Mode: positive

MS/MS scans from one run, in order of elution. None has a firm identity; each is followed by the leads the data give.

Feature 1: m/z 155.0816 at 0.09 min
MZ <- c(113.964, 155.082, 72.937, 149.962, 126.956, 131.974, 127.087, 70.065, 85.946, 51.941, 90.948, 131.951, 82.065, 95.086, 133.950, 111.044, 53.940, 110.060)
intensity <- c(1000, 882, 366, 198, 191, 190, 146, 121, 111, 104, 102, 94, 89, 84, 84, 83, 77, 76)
Likely formula C7H10N2O2 ([M+H]+, ion C7H11N2O2+). Much of the strong signal is not assigned to this ion.

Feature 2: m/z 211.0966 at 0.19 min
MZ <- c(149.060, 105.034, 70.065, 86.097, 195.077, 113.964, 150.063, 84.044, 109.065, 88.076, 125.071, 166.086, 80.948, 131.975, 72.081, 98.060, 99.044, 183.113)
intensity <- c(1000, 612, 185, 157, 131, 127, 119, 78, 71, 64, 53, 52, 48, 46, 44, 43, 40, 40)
Small ions: 109.065 C7H9O+, 88.076 C4H10NO+, 70.065 C4H8N+. No formula scored well. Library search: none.

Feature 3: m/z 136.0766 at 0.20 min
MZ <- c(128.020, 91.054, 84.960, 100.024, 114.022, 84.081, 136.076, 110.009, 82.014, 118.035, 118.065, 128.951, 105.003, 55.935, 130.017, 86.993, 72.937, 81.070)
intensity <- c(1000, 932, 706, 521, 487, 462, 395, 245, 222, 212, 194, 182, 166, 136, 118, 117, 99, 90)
Ion formula probably C8H10NO+. Much of the strong signal is not assigned to this ion.

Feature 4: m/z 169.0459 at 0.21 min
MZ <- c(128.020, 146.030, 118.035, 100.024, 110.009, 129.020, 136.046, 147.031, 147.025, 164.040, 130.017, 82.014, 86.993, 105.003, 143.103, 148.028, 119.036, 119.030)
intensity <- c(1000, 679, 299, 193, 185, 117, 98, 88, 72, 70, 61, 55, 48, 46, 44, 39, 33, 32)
Likely magnesium adduct ion: MgC5H9N2O3+. This scan alone may not settle the call.

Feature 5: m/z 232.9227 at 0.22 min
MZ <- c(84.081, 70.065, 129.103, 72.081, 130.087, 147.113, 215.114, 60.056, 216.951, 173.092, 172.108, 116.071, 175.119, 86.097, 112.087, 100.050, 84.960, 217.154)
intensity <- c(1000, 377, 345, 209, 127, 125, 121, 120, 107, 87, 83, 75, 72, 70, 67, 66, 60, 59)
No formula scored well. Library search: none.

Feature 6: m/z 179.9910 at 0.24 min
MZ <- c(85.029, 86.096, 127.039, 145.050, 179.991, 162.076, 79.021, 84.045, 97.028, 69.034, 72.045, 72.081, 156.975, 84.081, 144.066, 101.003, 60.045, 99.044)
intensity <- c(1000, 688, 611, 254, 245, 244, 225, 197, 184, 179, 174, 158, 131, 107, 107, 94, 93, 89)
Ion formula probably C5H3NNaO5+. Possibly formed in the source. Much of the strong signal is not assigned to this ion.

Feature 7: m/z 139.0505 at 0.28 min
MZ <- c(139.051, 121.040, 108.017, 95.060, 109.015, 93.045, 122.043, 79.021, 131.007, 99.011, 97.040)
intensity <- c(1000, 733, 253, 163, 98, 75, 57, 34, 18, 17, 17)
[M+H]+ of C6H6N2O2, probably Urocanic acid, O=C(O)C=Cc1cnc[nH]1. Likely class: Azoles.
Annotated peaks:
m/z 139.051 precursor
m/z 121.040 C6H5N2O+ (H2O lost)
m/z 109.015 C5H3NO2+•
m/z 95.060 C5H7N2+ (CO2 lost)
m/z 93.045 C5H5N2+ (CH2O2 lost)
Chance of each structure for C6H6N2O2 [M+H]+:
0.88 Urocanic acid, O=C(O)C=Cc1cnc[nH]1
0.12 something else

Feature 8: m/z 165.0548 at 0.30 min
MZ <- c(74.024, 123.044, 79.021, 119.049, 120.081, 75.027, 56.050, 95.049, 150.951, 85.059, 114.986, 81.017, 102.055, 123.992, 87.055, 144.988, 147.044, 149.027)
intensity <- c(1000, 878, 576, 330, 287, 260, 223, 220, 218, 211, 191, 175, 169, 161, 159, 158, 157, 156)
Precursor loses H2O to 147.044, C2H2O to 123.044, CH2O2 to 119.049. Small ions: 123.044 C7H7O2+, 102.055 C4H8NO2+, 95.049 C6H7O+, 56.050 C3H6N+. No formula scored well. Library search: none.

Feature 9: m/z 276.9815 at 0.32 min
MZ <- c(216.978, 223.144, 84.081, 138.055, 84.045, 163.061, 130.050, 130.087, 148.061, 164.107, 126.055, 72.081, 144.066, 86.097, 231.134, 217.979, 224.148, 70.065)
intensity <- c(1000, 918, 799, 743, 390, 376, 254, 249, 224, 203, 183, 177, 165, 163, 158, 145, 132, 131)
Small ions: 72.081 C4H10N+, 70.065 C4H8N+. No formula scored well. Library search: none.

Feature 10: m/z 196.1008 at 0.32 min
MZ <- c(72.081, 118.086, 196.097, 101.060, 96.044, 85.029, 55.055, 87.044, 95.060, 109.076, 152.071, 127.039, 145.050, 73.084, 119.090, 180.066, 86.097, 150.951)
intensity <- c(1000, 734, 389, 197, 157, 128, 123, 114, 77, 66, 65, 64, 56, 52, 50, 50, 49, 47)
Ion formula probably C7H18NO3S+. This ion alone may not settle the call.
Annotated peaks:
m/z 118.086 C5H12NO2+ (C2H6OS lost)
m/z 101.060 C5H9O2+ (C2H9NOS lost)
m/z 96.044 C5H6NO+
m/z 87.044 C4H7O2+
m/z 86.097 C5H12N+
m/z 85.029 C4H5O2+
m/z 72.081 C4H10N+
m/z 55.055 C4H7+

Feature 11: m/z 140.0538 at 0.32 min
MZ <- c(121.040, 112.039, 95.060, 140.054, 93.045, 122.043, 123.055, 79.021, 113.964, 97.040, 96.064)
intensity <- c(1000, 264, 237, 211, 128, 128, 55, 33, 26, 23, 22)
[M+H]+ of C6H6N2O2, probably Urocanic acid, O=C(O)C=Cc1cnc[nH]1. Likely class: Azoles. What was isolated is the M+1 isotope of that ion.

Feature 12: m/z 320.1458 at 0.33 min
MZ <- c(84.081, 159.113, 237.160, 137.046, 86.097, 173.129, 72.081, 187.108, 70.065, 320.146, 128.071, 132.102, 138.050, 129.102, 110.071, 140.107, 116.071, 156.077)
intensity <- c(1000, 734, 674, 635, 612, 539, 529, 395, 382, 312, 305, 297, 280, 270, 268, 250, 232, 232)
Small ions: 173.129 C8H17N2O2+, 159.113 C7H15N2O2+, 156.077 C6H10N3O2+, 140.107 C8H14NO+, 137.046 C5H5N4O+, 132.102 C6H14NO2+, 129.102 C6H13N2O+, 128.071 C6H10NO2+, 116.071 C5H10NO2+, 110.071 C5H8N3+, 86.097 C5H12N+, 84.081 C5H10N+, 72.081 C4H10N+, 70.065 C4H8N+. No formula scored well. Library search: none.

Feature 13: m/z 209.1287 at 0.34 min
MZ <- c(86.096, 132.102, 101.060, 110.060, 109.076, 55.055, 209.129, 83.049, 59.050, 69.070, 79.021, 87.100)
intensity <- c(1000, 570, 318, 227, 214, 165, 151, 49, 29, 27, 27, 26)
Ion formula probably C11H17N2O2+.
Annotated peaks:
m/z 209.129 precursor
m/z 132.102 C6H14NO2+ (C5H3N lost)
m/z 110.060 C6H8NO+ (C5H9NO lost)
m/z 109.076 C6H9N2+
m/z 101.060 C5H9O2+
m/z 86.096 C5H12N+
m/z 83.049 C5H7O+
m/z 55.055 C4H7+

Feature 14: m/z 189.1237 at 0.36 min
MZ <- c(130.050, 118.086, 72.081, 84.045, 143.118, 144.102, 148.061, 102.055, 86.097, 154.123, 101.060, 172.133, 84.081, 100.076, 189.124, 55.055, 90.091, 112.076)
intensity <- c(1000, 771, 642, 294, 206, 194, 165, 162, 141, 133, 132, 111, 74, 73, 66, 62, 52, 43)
Likely formula C8H16N2O3 ([M+H]+, ion C8H17N2O3+).
Annotated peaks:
m/z 189.124 precursor
m/z 144.102 C7H14NO2+ (CH3NO lost)
m/z 143.118 C7H15N2O+ (CH2O2 lost)
m/z 130.050 C5H8NO3+ (C3H9N lost)
m/z 118.086 C5H12NO2+ (C3H5NO lost)
m/z 112.076 C6H10NO+ (C2H7NO2 lost)
m/z 102.055 C4H8NO2+ (C4H9NO lost)
m/z 101.060 C5H9O2+ (C3H8N2O lost)
m/z 100.076 C5H10NO+ (C3H7NO2 lost)
m/z 90.091 C4H12NO+ (C4H5NO2 lost)
m/z 86.097 C5H12N+
m/z 84.081 C5H10N+
m/z 84.045 C4H6NO+
m/z 72.081 C4H10N+
m/z 55.055 C4H7+

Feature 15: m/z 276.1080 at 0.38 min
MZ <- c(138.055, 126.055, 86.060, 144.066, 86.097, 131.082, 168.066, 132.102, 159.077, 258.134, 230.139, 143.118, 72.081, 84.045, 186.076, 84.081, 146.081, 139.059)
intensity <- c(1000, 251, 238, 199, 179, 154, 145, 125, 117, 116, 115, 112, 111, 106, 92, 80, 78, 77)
[M+H-H2O]+ of C11H19NO8; best candidate, uncertain: N-Acetylmuramic Acid, CC(=O)NC1C(O)OC(CO)C(O)C1OC(C)C(=O)O. Likely class: Organooxygen compounds.
Annotated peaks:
m/z 186.076 C8H12NO4+ (C3H6O3 lost)
m/z 168.066 C8H10NO3+
m/z 146.081 C6H12NO3+
m/z 144.066 C6H10NO3+
m/z 138.055 C7H8NO2+
m/z 132.102 C6H14NO2+
m/z 126.055 C6H8NO2+
m/z 86.097 C5H12N+
m/z 86.060 C4H8NO+
m/z 84.081 C5H10N+
m/z 84.045 C4H6NO+
m/z 72.081 C4H10N+
Chance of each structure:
0.68 N-Acetylmuramic Acid, CC(=O)NC1C(O)OC(CO)C(O)C1OC(C)C(=O)O as [M+H-H2O]+
0.17 CC(O)=NC1C2OCC(O2)C(O)C1OC(C)C(=O)O as [M+H]+
0.15 something else

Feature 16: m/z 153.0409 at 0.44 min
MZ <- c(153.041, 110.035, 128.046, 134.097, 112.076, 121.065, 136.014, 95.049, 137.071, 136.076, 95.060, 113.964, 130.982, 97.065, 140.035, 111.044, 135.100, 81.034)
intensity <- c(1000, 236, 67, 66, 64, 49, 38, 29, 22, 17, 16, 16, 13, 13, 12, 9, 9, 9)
Likely formula C5H4N4O2 ([M+H]+, ion C5H5N4O2+).

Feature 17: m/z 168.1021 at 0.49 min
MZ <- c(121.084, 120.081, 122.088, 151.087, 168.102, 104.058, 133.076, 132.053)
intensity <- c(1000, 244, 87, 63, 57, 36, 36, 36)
The ion is C9H14NO2+. This scan alone may not settle the call. Much of the strong signal is not assigned to this ion.

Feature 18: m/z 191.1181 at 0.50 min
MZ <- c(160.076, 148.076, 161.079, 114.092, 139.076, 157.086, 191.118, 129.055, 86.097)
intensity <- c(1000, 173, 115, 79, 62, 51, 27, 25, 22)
[M+H]+ of C11H14N2O, probably N-Methylserotonin, CNCCc1c[nH]c2ccc(O)cc12. Likely class: Indoles and derivatives.
Annotated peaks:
m/z 191.118 precursor
m/z 160.076 C10H10NO+ (CH5N lost)
m/z 148.076 C9H10NO+ (C2H5N lost)
m/z 114.092 C6H12NO+ (C5H3N lost)
Chance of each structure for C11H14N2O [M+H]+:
0.77 N-Methylserotonin, CNCCc1c[nH]c2ccc(O)cc12
0.23 something else

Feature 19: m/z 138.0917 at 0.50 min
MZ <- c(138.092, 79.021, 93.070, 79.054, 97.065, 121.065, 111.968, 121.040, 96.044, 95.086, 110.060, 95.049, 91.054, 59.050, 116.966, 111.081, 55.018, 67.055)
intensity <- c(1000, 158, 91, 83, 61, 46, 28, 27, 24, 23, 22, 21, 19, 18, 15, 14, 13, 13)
Ion formula probably C8H12NO+. This scan alone may not settle the call.
Annotated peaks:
m/z 138.092 precursor
m/z 121.065 C8H9O+ (NH3 lost)
m/z 111.081 C7H11O+ (HCN lost)
m/z 110.060 C6H8NO+ (C2H4 lost)
m/z 97.065 C6H9O+ (C2H3N lost)
m/z 96.044 C5H6NO+ (C3H6 lost)
m/z 95.086 C7H11+ (HNCO lost)
m/z 95.049 C6H7O+ (C2H5N lost)
m/z 93.070 C7H9+ (CH3NO lost)
m/z 91.054 C7H7+ (CH5NO lost)
m/z 79.054 C6H7+ (C2H5NO lost)
m/z 67.055 C5H7+ (C3H5NO lost)
m/z 59.050 C3H7O+ (C5H5N lost)
m/z 55.018 C3H3O+ (C5H9N lost)

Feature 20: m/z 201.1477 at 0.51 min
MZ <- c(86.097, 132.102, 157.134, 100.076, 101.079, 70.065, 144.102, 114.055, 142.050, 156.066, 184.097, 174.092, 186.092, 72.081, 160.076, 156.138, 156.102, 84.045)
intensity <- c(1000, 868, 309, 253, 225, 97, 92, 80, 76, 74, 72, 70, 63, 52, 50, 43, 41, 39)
Small ions: 157.134 C8H17N2O+, 144.102 C7H14NO2+, 132.102 C6H14NO2+. No formula scored well. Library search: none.

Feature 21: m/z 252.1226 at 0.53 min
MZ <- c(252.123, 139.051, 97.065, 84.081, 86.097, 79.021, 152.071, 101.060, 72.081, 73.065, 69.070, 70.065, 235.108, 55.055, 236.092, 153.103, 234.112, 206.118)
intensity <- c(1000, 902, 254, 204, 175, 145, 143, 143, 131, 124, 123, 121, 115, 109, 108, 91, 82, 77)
The ion is C13H18NO4+.
Annotated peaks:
m/z 252.123 precursor
m/z 236.092 C12H14NO4+ (CH4 lost)
m/z 234.112 C13H16NO3+ (H2O lost)
m/z 206.118 C12H16NO2+ (CH2O2 lost)
m/z 152.071 C8H10NO2+
m/z 101.060 C5H9O2+
m/z 97.065 C6H9O+
m/z 86.097 C5H12N+
m/z 84.081 C5H10N+
m/z 73.065 C4H9O+
m/z 72.081 C4H10N+
m/z 70.065 C4H8N+
m/z 69.070 C5H9+
m/z 55.055 C4H7+

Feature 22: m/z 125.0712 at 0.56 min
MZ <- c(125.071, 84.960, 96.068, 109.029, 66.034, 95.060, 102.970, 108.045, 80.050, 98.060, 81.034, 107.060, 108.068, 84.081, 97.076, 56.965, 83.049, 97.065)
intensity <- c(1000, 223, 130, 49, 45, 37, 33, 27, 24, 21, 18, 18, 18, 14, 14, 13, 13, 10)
Likely formula C6H8N2O ([M+H]+, ion C6H9N2O+).

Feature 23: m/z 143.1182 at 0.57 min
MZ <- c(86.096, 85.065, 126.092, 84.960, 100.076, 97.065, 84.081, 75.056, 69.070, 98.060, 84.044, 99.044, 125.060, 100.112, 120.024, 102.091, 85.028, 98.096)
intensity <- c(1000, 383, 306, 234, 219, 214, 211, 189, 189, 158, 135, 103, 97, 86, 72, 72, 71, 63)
Likely formula C7H14N2O ([M+H]+, ion C7H15N2O+).
Annotated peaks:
m/z 126.092 C7H12NO+ (NH3 lost)
m/z 102.091 C5H12NO+ (C2H3N lost)
m/z 100.112 C6H14N+ (HNCO lost)
m/z 100.076 C5H10NO+ (C2H5N lost)
m/z 98.096 C6H12N+ (CH3NO lost)
m/z 98.060 C5H8NO+ (C2H7N lost)
m/z 97.065 C6H9O+ (CH6N2 lost)
m/z 86.096 C5H12N+ (C2H3NO lost)
m/z 85.065 C5H9O+ (C2H6N2 lost)
m/z 84.081 C5H10N+ (C2H5NO lost)
m/z 84.044 C4H6NO+ (C3H9N lost)
m/z 75.056 C2H7N2O+ (C5H8 lost)
m/z 69.070 C5H9+ (C2H6N2O lost)

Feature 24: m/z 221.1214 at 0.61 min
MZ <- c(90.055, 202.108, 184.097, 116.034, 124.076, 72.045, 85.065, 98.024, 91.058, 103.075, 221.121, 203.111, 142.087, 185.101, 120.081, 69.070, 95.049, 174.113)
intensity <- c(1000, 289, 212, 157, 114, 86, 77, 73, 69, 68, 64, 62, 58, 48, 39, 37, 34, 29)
[M+H]+ of C9H17NO5, probably pantothenic acid, CC(C)(CO)C(O)C(=O)NCCC(=O)O. What was isolated is the M+1 isotope of that ion.

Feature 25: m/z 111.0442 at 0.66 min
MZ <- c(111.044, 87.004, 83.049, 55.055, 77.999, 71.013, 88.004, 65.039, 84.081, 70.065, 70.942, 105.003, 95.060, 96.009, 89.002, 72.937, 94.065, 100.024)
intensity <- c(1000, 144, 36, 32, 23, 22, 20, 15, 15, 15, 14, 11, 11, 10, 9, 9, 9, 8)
Precursor loses CO to 83.049, CH2O2 to 65.039. Small ions: 83.049 C5H7O+, 71.013 C3H3O2+, 65.039 C5H5+, 55.055 C4H7+. No formula scored well. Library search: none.
